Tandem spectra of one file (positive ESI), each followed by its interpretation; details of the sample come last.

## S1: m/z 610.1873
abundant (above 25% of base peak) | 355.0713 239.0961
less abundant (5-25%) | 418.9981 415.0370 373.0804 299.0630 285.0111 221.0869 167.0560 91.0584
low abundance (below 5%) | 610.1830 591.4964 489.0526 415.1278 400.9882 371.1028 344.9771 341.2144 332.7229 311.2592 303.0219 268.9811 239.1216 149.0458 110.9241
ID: Likely siloxane background ion. Estimated probability 0.95. RT = 945 s Energy setting: 25.

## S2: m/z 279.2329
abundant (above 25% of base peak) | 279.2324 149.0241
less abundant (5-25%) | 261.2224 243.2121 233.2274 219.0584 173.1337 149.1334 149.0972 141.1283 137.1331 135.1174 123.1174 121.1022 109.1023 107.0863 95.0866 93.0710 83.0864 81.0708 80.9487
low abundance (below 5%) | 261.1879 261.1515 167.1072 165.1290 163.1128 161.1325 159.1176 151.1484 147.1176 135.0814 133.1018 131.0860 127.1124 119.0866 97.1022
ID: Ion formula C18H31O2+; adduct and structure open. RT = 946 s Energy setting: 25.

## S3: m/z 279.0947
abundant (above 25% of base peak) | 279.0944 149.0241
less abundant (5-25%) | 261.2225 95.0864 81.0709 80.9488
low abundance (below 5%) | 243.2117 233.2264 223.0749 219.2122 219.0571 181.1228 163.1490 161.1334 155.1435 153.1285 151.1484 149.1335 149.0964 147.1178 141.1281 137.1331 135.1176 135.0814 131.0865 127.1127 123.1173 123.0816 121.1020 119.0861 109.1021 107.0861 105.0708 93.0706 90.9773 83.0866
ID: Ion formula probably C18H16OP+. This scan alone may not settle the call. The spectrum may be mixed. RT = 938 s Energy setting: 25.

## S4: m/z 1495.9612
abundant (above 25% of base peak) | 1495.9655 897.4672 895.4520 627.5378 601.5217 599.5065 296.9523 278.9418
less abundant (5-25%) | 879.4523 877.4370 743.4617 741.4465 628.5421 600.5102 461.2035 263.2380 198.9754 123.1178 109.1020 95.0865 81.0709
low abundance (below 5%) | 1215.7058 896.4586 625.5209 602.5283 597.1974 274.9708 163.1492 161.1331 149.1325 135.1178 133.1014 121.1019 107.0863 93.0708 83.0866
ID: Fragments with one fitting formula: 123.1178 C9H15+, 109.1020 C8H13+, 95.0865 C7H11+, 81.0709 C6H9+. RT = 945 s Energy setting: 25.

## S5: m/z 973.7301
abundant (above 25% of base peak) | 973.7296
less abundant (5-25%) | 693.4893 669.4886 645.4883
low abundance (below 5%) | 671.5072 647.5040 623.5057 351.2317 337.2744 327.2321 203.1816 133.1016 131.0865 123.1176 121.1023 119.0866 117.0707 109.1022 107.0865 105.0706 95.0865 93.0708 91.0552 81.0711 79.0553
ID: Ion formula C63H98NaO6+; adduct and structure open. Estimated probability 0.94. RT = 939 s Energy setting: 25.
Fragment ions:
- 973.7296: C63H98NaO6+ (precursor)
- 693.4893: C45H66NaO4+
- 669.4886: C43H66NaO4+
- 623.5057: C39H68NaO4+
- 351.2317: C22H32NaO2+
- 337.2744: C19H38NaO3+
- 327.2321: C20H32NaO2+
- 203.1816: C15H23+
- 133.1016: C10H13+
- 131.0865: C10H11+
- 123.1176: C9H15+
- 121.1023: C9H13+
- 119.0866: C9H11+
- 117.0707: C9H9+
- 109.1022: C8H13+
- 107.0865: C8H11+
- 105.0706: C8H9+
- 95.0865: C7H11+
- 93.0708: C7H9+
- 91.0552: C7H7+
- 81.0711: C6H9+
- 79.0553: C6H7+

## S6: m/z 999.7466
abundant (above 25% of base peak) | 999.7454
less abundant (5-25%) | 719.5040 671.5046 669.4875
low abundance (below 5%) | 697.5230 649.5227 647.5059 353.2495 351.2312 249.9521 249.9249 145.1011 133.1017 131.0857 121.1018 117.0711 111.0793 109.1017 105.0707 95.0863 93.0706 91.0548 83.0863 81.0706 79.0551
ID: Likely formula C65H100O6 ([M+Na]+, ion C65H100NaO6+). Estimated probability 0.89. RT = 940 s Energy setting: 25.
Fragment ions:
- 999.7454: C65H100NaO6+ (precursor)
- 671.5046: C43H68NaO4+
- 647.5059: C41H68NaO4+
- 353.2495: C24H33O2+
- 351.2312: C22H32NaO2+
- 133.1017: C10H13+
- 131.0857: C10H11+
- 121.1018: C9H13+
- 117.0711: C9H9+
- 111.0793: C5H12NaO+
- 109.1017: C8H13+
- 105.0707: C8H9+
- 95.0863: C7H11+
- 93.0706: C7H9+
- 91.0548: C7H7+
- 83.0863: C6H11+
- 81.0706: C6H9+
- 79.0551: C6H7+

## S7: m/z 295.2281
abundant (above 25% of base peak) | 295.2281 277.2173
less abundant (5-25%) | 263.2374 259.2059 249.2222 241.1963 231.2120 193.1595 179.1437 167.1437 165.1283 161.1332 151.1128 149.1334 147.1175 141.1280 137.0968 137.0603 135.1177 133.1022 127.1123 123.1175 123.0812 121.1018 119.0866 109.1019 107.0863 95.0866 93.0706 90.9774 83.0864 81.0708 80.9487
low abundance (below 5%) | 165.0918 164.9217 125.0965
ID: Ion formula C18H31O3+; adduct and structure open. RT = 942 s Energy setting: 25.

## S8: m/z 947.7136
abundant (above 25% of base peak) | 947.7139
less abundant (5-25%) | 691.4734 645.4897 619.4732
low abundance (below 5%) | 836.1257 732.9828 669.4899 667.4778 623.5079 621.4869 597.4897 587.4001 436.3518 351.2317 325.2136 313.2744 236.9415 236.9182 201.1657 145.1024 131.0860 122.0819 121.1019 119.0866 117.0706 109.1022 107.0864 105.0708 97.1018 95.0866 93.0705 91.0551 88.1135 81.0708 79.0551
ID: Ion formula probably C61H96NaO6+. The spectrum may be mixed. RT = 945 s Energy setting: 25.
Fragment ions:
- 947.7139: C61H96NaO6+ (precursor)
- 691.4734: C45H64NaO4+
- 669.4899: C43H66NaO4+
- 645.4897: C41H66NaO4+
- 619.4732: C39H64NaO4+
- 597.4897: C37H66NaO4+
- 351.2317: C22H32NaO2+
- 201.1657: C15H21+
- 145.1024: C11H13+
- 131.0860: C10H11+
- 121.1019: C9H13+
- 119.0866: C9H11+
- 117.0706: C9H9+
- 109.1022: C8H13+
- 107.0864: C8H11+
- 105.0708: C8H9+
- 97.1018: C7H13+
- 95.0866: C7H11+
- 93.0705: C7H9+
- 91.0551: C7H7+
- 81.0708: C6H9+
- 79.0551: C6H7+

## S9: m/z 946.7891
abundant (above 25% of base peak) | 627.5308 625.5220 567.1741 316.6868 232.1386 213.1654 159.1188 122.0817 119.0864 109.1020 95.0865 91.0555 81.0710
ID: Ion formula probably C61H104NO6+. Estimated probability 0.85. RT = 946 s Energy setting: 25.
Fragment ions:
- 625.5220: C41H69O4+
- 213.1654: C16H21+
- 159.1188: C12H15+
- 119.0864: C9H11+
- 109.1020: C8H13+
- 95.0865: C7H11+
- 91.0555: C7H7+
- 81.0710: C6H9+

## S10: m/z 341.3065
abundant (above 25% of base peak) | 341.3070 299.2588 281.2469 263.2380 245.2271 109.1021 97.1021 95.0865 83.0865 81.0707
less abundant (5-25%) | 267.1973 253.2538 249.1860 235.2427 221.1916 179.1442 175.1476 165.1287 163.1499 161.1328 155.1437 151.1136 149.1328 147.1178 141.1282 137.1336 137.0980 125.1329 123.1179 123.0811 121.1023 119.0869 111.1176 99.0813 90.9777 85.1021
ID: Likely formula C21H40O3 ([M+H]+, ion C21H41O3+). Estimated probability 0.84. RT = 939 s Energy setting: 25.
Fragment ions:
- 341.3070: C21H41O3+ (precursor)
- 253.2538: C17H33O+
- 179.1442: C12H19O+
- 165.1287: C11H17O+
- 163.1499: C12H19+
- 155.1437: C10H19O+
- 151.1136: C10H15O+
- 149.1328: C11H17+
- 147.1178: C11H15+
- 141.1282: C9H17O+
- 137.1336: C10H17+
- 137.0980: C9H13O+
- 125.1329: C9H17+
- 123.1179: C9H15+
- 123.0811: C8H11O+
- 121.1023: C9H13+
- 119.0869: C9H11+
- 111.1176: C8H15+
- 109.1021: C8H13+
- 99.0813: C6H11O+
- 97.1021: C7H13+
- 95.0865: C7H11+
- 85.1021: C6H13+
- 83.0865: C6H11+
- 81.0707: C6H9+

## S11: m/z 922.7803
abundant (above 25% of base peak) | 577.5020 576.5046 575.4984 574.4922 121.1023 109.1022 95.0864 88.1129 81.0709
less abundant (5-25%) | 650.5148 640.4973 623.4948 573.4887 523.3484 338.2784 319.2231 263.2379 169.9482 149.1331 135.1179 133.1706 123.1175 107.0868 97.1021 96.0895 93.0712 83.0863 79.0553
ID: Ion formula C59H102NO6+; adduct and structure open. The selected precursor is its M+2 isotope peak. Estimated probability 0.93. RT = 945 s Energy setting: 25.

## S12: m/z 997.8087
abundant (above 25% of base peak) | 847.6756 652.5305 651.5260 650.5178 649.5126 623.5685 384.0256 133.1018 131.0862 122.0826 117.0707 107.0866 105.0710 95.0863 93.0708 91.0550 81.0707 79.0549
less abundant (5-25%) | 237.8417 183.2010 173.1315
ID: Ion formula C65H106NO6+; adduct and structure open. The selected precursor is its M+1 isotope peak. Estimated probability 0.96. RT = 941 s Energy setting: 25.

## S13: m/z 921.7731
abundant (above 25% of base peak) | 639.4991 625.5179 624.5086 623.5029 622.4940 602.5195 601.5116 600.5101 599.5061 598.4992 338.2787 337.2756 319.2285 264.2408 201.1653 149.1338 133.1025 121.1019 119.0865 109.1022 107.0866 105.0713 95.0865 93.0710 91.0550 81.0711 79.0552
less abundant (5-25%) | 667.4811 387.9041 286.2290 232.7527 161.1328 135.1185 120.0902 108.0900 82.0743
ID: Ion formula probably C58H101N2O6+. Another ion of the same compound would help confirm this. Estimated probability 0.89. RT = 942 s Energy setting: 25.
Fragment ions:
- 623.5029: C36H67N2O6+
- 602.5195: C38H68NO4+
- 601.5116: C38H67NO4+•
- 599.5061: C34H67N2O6+
- 598.4992: C39H66O4+•
- 337.2756: C21H37O3+
- 319.2285: C20H31O3+
- 201.1653: C15H21+
- 149.1338: C11H17+
- 135.1185: C10H15+
- 133.1025: C10H13+
- 121.1019: C9H13+
- 119.0865: C9H11+
- 109.1022: C8H13+
- 107.0866: C8H11+
- 105.0713: C8H9+
- 95.0865: C7H11+
- 93.0710: C7H9+
- 91.0550: C7H7+
- 81.0711: C6H9+
- 79.0552: C6H7+

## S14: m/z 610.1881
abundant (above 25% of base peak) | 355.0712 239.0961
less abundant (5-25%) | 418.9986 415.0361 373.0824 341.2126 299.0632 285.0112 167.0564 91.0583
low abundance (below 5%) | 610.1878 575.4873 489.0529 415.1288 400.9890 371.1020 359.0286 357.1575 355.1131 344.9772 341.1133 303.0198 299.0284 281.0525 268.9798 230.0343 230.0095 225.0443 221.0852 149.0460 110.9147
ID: Likely siloxane background ion. Estimated probability 0.95. RT = 938 s Energy setting: 25.

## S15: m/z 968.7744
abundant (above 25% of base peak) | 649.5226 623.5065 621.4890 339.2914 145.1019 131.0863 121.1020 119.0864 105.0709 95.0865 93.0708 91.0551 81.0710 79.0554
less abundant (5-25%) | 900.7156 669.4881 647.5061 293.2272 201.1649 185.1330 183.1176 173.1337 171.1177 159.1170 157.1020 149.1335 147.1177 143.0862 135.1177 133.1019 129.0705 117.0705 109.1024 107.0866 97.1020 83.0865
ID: Ion formula probably C61H103NNaO6+. Another ion of the same compound would help confirm this. Estimated probability 0.77. RT = 947 s Energy setting: 25.
Fragment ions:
- 647.5061: C41H68NaO4+
- 621.4890: C39H66NaO4+
- 339.2914: C21H39O3+
- 201.1649: C15H21+
- 183.1176: C14H15+
- 173.1337: C13H17+
- 171.1177: C13H15+
- 157.1020: C12H13+
- 149.1335: C11H17+
- 147.1177: C11H15+
- 145.1019: C11H13+
- 143.0862: C11H11+
- 135.1177: C10H15+
- 133.1019: C10H13+
- 131.0863: C10H11+
- 129.0705: C10H9+
- 121.1020: C9H13+
- 119.0864: C9H11+
- 117.0705: C9H9+
- 109.1024: C8H13+
- 107.0866: C8H11+
- 105.0709: C8H9+
- 97.1020: C7H13+
- 95.0865: C7H11+
- 93.0708: C7H9+
- 91.0551: C7H7+
- 83.0865: C6H11+
- 81.0710: C6H9+
- 79.0554: C6H7+

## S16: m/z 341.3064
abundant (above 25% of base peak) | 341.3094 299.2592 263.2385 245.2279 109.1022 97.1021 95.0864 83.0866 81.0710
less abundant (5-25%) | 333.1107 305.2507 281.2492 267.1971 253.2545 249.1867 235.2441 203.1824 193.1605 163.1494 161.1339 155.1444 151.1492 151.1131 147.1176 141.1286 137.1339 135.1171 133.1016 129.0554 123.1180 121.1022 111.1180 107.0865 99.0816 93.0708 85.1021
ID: Likely formula C21H40O3 ([M+H]+, ion C21H41O3+). Estimated probability 0.83. RT = 947 s Energy setting: 25.
Fragment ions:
- 341.3094: C21H41O3+ (precursor)
- 281.2492: C18H33O2+
- 263.2385: C18H31O+
- 253.2545: C17H33O+
- 245.2279: C18H29+
- 235.2441: C17H31+
- 163.1494: C12H19+
- 161.1339: C12H17+
- 155.1444: C10H19O+
- 151.1492: C11H19+
- 151.1131: C10H15O+
- 147.1176: C11H15+
- 141.1286: C9H17O+
- 137.1339: C10H17+
- 135.1171: C10H15+
- 133.1016: C10H13+
- 129.0554: C6H9O3+
- 123.1180: C9H15+
- 121.1022: C9H13+
- 111.1180: C8H15+
- 109.1022: C8H13+
- 107.0865: C8H11+
- 99.0816: C6H11O+
- 97.1021: C7H13+
- 95.0864: C7H11+
- 93.0708: C7H9+
- 85.1021: C6H13+
- 83.0866: C6H11+
- 81.0710: C6H9+

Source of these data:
Organism or sample type: Mus musculus
Instrument: Thermo Q Exactive Plus Orbitrap
Genotype: LBP overexpression knock-in (LBP KI/KI)
Method: positive mode, reversed phase C18
Material: liver
Treatment: normal diet
Time: 16 weeks
Run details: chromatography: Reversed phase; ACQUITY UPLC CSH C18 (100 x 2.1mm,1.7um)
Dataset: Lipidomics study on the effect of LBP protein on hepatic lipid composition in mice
